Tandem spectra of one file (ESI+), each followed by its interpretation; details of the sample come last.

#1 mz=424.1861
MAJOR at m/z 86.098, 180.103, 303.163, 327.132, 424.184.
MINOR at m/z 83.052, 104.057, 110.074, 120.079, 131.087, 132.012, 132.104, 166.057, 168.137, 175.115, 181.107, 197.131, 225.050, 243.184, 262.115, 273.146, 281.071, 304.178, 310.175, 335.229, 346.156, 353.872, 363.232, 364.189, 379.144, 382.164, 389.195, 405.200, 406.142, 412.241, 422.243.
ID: Ion formula probably C21H27N3NaO5+. This ion alone may not settle the call. (p = 0.67). It comes off at 207 s.
Fragment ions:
424.184 C21H27N3NaO5+ (precursor)
382.164 C20H25NNaO5+ (loss of CH2N2)
346.156 C21H20N3O2+ (loss of H7NaO3)
262.115 C11H17N3NaO3+
180.103 C10H14NO2+
166.057 C5H9N3NaO2+

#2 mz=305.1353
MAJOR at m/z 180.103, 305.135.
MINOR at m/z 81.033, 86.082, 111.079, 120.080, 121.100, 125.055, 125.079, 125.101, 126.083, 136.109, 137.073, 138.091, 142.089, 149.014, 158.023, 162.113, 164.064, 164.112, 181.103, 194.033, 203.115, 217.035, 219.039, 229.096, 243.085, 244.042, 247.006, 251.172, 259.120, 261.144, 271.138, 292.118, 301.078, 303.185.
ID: Ion formula probably C15H22NaO5+. This ion alone may not settle the call. It comes off at 205 s.

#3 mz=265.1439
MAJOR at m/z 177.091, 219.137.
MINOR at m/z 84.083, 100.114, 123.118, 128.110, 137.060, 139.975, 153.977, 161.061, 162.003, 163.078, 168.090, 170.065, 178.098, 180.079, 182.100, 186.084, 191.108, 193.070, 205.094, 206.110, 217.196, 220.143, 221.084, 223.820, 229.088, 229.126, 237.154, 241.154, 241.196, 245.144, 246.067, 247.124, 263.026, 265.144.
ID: Ion C15H21O4+, likely [M+H]+ of C15H20O4; structure open. (p = 0.86). It comes off at 204 s.
Fragment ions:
265.144 C15H21O4+ (precursor)
219.137 C14H19O2+ (loss of CH2O2)
191.108 C12H15O2+ (loss of C3H6O2)
177.091 C11H13O2+ (loss of C4H8O2)
161.061 C10H9O2+
137.060 C8H9O2+
123.118 C9H15+

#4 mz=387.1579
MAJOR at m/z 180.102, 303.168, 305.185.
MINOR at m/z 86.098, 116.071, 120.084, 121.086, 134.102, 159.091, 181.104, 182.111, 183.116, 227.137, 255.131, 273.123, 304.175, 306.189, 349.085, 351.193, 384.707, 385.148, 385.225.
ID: Small ions: 116.071 C5H10NO2+. Tentative formulas, best first: C17H27N2O6S+ 0.10. It comes off at 208 s.

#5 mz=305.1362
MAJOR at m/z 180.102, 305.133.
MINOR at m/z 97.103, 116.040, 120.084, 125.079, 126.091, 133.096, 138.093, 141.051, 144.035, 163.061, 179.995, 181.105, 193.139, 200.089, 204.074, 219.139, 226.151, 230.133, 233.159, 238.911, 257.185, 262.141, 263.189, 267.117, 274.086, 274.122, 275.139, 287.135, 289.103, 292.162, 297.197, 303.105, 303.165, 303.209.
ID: Ion formula probably C15H22NaO5+. This ion alone may not settle the call. It comes off at 203 s.

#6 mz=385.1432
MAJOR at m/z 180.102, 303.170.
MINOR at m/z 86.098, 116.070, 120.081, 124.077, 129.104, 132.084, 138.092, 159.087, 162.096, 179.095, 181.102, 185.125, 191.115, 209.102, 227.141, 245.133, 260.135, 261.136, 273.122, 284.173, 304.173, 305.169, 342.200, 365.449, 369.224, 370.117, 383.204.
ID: Ion formula probably C17H25N2O6S+. A better scan would help confirm this. (p = 0.73). It comes off at 199 s.
Fragment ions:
303.170 C17H23N2O3+ (loss of H2O3S)
273.122 C15H17N2O3+
180.102 C10H14NO2+
124.077 C7H10NO+
120.081 C8H10N+
116.070 C5H10NO2+

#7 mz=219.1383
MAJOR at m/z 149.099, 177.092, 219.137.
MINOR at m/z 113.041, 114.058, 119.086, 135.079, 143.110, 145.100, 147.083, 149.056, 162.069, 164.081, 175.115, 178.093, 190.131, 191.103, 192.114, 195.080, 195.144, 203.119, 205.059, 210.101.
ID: Ion formula probably C14H19O2+. It comes off at 204 s.

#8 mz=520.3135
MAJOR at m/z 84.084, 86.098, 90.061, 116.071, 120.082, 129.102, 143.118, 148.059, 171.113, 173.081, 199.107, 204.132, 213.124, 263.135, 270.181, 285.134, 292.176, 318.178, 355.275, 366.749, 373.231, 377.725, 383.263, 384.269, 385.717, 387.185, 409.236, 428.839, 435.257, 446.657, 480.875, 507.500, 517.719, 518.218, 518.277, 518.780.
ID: Ion formula probably C24H43N5NaO6+. This ion alone may not settle the call. (p = 0.63). It comes off at 204 s.
Fragment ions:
409.236 C21H33N2O6+
387.185 C19H28N2NaO5+
143.118 C7H15N2O+
129.102 C6H13N2O+
120.082 C8H10N+
116.071 C5H10NO2+
86.098 C5H12N+

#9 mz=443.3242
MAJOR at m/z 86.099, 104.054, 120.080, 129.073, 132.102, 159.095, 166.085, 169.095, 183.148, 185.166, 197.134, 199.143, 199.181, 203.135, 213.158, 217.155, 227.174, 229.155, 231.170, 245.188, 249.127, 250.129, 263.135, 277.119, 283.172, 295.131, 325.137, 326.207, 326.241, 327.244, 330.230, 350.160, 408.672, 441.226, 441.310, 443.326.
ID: Ion C22H43N4O5+, likely [M+H]+ of C22H42N4O5; structure open. A better scan would help confirm this. (p = 0.89). It comes off at 198 s.
Fragment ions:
443.326 C22H43N4O5+ (precursor)
326.241 C17H32N3O3+
326.207 C16H28N3O4+
263.135 C9H19N4O5+
245.188 C12H25N2O3+
231.170 C11H23N2O3+
229.155 C11H21N2O3+
227.174 C12H23N2O2+
217.155 C10H21N2O3+
213.158 C11H21N2O2+
199.181 C11H23N2O+
199.143 C10H19N2O2+
197.134 C15H17+
185.166 C10H21N2O+
183.148 C10H19N2O+
166.085 C9H12NO2+
132.102 C6H14NO2+
120.080 C8H10N+

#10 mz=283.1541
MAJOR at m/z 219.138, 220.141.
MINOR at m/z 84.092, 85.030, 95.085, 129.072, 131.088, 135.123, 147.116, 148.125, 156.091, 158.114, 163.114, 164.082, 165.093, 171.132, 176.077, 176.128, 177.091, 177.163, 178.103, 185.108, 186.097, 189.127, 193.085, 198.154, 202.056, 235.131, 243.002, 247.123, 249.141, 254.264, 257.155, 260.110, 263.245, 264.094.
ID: Ion C15H23O5+, likely [M+H]+ of C15H22O5; structure open. (p = 0.82). It comes off at 206 s.
Fragment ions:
235.131 C14H19O3+ (loss of CH4O2)
219.138 C14H19O2+ (loss of CH2O2 + H2O)
193.085 C11H13O3+ (loss of C4H10O2)
189.127 C13H17O+ (loss of C2H6O4)
177.091 C11H13O2+
147.116 C11H15+
95.085 C7H11+

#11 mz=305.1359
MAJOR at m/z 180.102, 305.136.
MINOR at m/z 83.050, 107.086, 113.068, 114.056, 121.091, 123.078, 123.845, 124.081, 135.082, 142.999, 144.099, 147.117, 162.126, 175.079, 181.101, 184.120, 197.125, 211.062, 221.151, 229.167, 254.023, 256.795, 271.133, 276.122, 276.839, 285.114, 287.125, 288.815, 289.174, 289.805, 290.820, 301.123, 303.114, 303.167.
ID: Ion formula probably C15H22NaO5+. This ion alone may not settle the call. It comes off at 204 s.

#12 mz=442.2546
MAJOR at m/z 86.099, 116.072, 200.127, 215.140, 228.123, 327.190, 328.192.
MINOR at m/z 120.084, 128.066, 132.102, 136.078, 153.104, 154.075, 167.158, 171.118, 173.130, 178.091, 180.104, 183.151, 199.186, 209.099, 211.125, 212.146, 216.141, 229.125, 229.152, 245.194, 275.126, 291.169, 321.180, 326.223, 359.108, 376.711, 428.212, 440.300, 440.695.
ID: [M+H]+ of C21H35N3O7; a weak lead is COC(=O)CCC(=O)NC(CC(C)C)C(=O)NC(C(=O)N1CCCC1C(=O)O)C(C)C or something close to it. (p = 0.51). It comes off at 208 s.
Fragment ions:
327.190 C16H27N2O5+
326.223 C20H28N3O+
321.180 C17H25N2O4+
291.169 C16H23N2O3+
275.126 C11H19N2O6+
229.152 C11H21N2O3+
228.123 C11H18NO4+
215.140 C10H19N2O3+
211.125 C14H15N2+
200.127 C10H18NO3+
180.104 C10H14NO2+
173.130 C8H17N2O2+
171.118 C13H15+
132.102 C6H14NO2+
116.072 C5H10NO2+
Candidates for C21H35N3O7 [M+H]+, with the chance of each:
COC(=O)CCC(=O)NC(CC(C)C)C(=O)NC(C(=O)N1CCCC1C(=O)O)C(C)C (11%)
CC(C)CC(NC(=O)CCCC(=O)O)C(=O)NC(C(=O)N1CCCC1C(=O)O)C(C)C (in silico) (3%)
not listed (86%)

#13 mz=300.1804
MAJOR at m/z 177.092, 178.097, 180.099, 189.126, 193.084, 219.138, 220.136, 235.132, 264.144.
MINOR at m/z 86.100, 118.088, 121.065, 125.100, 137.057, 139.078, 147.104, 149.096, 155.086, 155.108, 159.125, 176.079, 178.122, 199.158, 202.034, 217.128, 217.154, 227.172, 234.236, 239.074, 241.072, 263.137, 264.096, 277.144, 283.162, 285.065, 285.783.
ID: Ion formula probably C15H26NO5+. Much of the strong signal is not assigned to this ion. It comes off at 206 s.

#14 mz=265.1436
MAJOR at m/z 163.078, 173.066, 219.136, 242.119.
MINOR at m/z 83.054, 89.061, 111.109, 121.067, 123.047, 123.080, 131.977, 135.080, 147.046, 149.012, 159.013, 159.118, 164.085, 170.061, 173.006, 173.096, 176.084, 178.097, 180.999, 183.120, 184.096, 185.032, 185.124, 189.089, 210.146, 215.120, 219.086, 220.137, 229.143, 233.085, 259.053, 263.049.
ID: Ion C15H21O4+, likely [M+H]+ of C15H20O4; structure open. (p = 0.80). It comes off at 207 s.
Fragment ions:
219.136 C14H19O2+ (loss of CH2O2)
189.089 C12H13O2+ (loss of C3H8O2)
173.096 C12H13O+ (loss of C3H8O3)
159.118 C12H15+
147.046 C9H7O2+
135.080 C9H11O+
123.080 C8H11O+

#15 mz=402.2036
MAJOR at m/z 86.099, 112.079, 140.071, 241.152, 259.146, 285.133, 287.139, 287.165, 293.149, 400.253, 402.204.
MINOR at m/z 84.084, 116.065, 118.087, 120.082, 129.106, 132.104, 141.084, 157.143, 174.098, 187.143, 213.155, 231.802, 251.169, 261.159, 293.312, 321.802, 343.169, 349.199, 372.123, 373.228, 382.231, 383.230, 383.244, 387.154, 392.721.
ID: Ion C21H28N3O5+, likely [M+H]+ of C21H27N3O5; structure open. A better scan would help confirm this. (p = 0.75). It comes off at 207 s.
Fragment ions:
402.204 C21H28N3O5+ (precursor)
343.169 C19H23N2O4+ (loss of C2H5NO)
293.149 C15H21N2O4+
287.165 C18H23O3+
287.139 C16H19N2O3+
261.159 C15H21N2O2+
241.152 C12H21N2O3+
187.143 C9H19N2O2+
140.071 C7H10NO2+
132.104 C6H14NO2+
120.082 C8H10N+
118.087 C5H12NO2+
Candidates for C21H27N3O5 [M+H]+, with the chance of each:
COc1ccc2c(c1)cc(C(=O)NC(C(=O)N1CCCC1C(=O)O)C(C)C)n2C (16%)
CC(=O)N1CCCC1C(=O)NC(Cc1ccccc1)C(=O)N1CCCC1C(=O)O (in silico) (6%)
not listed (78%)

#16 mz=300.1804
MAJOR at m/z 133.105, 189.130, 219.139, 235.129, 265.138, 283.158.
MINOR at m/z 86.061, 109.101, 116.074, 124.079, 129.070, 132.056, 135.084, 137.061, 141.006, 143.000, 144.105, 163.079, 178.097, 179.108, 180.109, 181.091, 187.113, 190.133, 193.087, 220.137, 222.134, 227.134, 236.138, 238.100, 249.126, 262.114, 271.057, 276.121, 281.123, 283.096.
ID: Ion formula probably C15H26NO5+. It comes off at 204 s.

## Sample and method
Source: Mus musculus
Instrument: maXis
Preparation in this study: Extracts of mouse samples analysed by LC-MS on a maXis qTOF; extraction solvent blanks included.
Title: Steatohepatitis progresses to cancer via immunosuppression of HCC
